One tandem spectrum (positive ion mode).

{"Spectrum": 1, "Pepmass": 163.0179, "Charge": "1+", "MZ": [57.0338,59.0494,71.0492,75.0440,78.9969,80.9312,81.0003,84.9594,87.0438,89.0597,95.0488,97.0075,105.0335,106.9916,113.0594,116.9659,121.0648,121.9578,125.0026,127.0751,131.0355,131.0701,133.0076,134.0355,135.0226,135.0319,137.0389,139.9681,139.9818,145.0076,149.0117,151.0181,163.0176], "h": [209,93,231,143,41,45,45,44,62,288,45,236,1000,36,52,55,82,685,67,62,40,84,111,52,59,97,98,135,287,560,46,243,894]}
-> Losses from the precursor: H2O to 145.0076, CH2O to 133.0076. Small ions: 87.0438 C4H7O2+, 75.0440 C3H7O2+, 71.0492 C4H7O+, 59.0494 C3H7O+, 57.0338 C3H5O+. No formula scored well. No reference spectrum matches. Eluted at 2.0 min.

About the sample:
Source: Ursus arctos
Acquired on: Q Exactive
Extract: 50% methanol
Material: feces
Method: LC-MS/MS, Q Exactive, DDA
Dataset: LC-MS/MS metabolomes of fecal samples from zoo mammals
